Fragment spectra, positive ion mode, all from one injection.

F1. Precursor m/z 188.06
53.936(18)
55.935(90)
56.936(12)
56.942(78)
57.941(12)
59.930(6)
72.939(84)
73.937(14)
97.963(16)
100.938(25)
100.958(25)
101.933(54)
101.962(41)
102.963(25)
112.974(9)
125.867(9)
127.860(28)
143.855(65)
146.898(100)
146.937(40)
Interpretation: Likely inorganic or metal-containing ion. This scan alone may not settle the call. RT = 19.9 min

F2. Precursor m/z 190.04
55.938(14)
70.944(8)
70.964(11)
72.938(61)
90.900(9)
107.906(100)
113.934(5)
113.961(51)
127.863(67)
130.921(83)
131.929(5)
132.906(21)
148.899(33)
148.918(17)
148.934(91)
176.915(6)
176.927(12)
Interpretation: Likely inorganic or metal-containing ion. RT = 20.0 min

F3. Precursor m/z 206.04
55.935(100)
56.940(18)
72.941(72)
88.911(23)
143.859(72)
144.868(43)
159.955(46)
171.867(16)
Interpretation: Likely inorganic or metal-containing ion. This scan alone may not settle the call. RT = 20.0 min

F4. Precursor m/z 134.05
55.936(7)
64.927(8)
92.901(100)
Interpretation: Likely inorganic or metal-containing ion. RT = 20.0 min

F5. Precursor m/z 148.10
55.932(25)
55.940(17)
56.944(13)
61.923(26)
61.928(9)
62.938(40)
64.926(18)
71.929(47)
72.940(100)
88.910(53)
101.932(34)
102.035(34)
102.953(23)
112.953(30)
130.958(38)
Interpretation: Likely inorganic or metal-containing ion. This scan alone may not settle the call. RT = 20.0 min

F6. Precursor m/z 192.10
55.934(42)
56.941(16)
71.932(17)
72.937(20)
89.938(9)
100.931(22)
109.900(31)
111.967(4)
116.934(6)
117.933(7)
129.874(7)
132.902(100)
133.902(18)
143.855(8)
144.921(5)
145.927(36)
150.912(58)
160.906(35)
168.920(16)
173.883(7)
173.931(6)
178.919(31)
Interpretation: Likely inorganic or metal-containing ion. RT = 20.0 min

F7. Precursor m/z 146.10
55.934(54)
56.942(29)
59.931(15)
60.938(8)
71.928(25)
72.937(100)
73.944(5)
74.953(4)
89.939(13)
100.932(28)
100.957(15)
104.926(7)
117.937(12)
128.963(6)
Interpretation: Likely inorganic or metal-containing ion. RT = 20.0 min

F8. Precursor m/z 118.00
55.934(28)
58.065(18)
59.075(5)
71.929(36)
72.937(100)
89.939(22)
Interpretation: Likely inorganic or metal-containing ion. RT = 20.0 min

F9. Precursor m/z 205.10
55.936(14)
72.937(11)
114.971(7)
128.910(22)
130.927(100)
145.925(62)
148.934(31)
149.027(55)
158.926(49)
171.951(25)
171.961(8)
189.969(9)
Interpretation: Likely inorganic or metal-containing ion. This scan alone may not settle the call. RT = 20.0 min

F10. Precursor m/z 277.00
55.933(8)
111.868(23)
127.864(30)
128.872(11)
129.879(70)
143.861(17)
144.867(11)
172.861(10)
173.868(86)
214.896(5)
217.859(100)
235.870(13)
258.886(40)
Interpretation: Likely inorganic or metal-containing ion. RT = 20.0 min

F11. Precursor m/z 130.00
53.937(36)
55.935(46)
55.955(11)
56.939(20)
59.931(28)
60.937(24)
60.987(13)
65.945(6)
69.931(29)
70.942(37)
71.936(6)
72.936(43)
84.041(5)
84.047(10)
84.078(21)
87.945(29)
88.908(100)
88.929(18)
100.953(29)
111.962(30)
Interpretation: Likely inorganic or metal-containing ion. RT = 20.0 min

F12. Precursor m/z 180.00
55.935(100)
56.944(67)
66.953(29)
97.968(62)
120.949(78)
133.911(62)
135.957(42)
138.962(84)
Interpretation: Likely inorganic or metal-containing ion. The spectrum may be mixed. RT = 20.0 min

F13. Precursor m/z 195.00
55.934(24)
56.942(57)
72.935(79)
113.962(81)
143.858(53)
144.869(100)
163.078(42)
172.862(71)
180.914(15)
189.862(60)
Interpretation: Likely inorganic or metal-containing ion. RT = 20.0 min

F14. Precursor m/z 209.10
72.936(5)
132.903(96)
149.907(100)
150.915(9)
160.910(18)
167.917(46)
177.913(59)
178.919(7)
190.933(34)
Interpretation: Likely inorganic or metal-containing ion. RT = 20.0 min

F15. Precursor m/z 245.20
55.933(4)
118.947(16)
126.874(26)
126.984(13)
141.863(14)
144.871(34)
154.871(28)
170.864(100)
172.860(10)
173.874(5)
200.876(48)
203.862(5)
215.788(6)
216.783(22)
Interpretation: Likely inorganic or metal-containing ion. RT = 20.0 min

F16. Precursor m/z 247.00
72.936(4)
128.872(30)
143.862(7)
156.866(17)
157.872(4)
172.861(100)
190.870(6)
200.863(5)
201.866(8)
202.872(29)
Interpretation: Likely inorganic or metal-containing ion. RT = 20.0 min

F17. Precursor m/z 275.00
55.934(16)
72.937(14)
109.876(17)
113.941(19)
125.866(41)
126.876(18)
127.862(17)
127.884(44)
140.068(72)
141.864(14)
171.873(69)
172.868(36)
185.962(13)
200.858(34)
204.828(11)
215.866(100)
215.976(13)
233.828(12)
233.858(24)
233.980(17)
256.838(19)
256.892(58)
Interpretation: Likely inorganic or metal-containing ion. RT = 20.0 min

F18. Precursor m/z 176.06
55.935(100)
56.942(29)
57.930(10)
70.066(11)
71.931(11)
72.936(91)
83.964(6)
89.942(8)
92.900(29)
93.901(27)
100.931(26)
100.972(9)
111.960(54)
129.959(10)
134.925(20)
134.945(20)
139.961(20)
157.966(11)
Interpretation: Likely inorganic or metal-containing ion. RT = 20.0 min

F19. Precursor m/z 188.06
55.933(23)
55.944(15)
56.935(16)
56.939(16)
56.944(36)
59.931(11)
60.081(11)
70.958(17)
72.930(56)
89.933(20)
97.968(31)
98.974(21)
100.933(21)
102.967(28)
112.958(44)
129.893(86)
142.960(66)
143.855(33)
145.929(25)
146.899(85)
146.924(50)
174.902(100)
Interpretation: Likely inorganic or metal-containing ion. This scan alone may not settle the call. RT = 20.0 min

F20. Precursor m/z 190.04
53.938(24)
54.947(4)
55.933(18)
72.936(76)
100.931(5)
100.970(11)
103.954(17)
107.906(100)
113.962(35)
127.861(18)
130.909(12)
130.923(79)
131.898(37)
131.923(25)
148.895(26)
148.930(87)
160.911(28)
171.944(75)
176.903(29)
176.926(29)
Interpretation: Likely inorganic or metal-containing ion. RT = 20.0 min

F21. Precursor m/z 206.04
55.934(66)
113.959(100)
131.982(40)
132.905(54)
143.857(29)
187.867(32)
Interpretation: Likely inorganic or metal-containing ion. This scan alone may not settle the call. RT = 20.0 min

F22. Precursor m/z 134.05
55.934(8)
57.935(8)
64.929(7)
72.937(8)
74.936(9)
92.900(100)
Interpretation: Likely inorganic or metal-containing ion. RT = 20.0 min

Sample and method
Organism or sample type: Mus musculus
MS platform: ABI Sciex 5600 TripleTOF
Material: serum
Genotype: Ahr knockout (Ahr-/-)
Treatment: none (chow diet)
This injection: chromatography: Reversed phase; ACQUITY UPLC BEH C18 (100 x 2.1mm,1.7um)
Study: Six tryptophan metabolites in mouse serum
